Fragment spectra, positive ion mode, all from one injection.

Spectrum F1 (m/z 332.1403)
- BIG PEAKS, above 30% of base peak: 332.1400 [precursor],288.1508,245.1071
- MID-SIZE PEAKS, 5-30%: 314.1286 [C17H17FN3O2+ (H2O lost)],289.1530,246.1111,231.0915,231.0553 [C12H8FN2O2+],204.0681,203.0607 [C11H8FN2O+]
-> C17H19FN3O3+; most likely C17H18FN3O3 as [M+H]+. No structure assigned. Class: Quinolines and derivatives. Confidence 0.96. Eluted at 2.9 min.

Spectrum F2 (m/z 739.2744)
- BIG PEAKS, above 30% of base peak: 370.1406
- MID-SIZE PEAKS, 5-30%: 371.1443,324.1354 [C12H20F2N3O5+],311.1277
- SMALL PEAKS, below 5%: 372.1455,328.1310,325.1393,282.1258,267.1376,238.0988
-> Tentative composition C32H41F2N6O12+. This ion alone may not settle the call. Confidence 0.61. Eluted at 2.7 min.

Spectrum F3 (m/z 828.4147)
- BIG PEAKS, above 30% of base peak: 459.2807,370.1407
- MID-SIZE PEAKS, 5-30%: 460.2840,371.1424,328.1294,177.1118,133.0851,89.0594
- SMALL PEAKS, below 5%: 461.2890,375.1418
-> By mass alone: 133.0851 C6H13O3+, 89.0594 C4H9O2+. Commonly read as 133.0851 (polyethylene glycol unit), though other structures fit. Eluted at 2.9 min.

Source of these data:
Organism or sample type: Homo sapiens
MS platform: maXis impact HD
Study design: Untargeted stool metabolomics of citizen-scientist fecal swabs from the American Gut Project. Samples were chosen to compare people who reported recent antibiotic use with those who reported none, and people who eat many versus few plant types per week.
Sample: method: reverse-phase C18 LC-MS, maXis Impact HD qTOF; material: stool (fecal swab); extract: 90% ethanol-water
Dataset: American Gut Phase 1 - Metabolomics
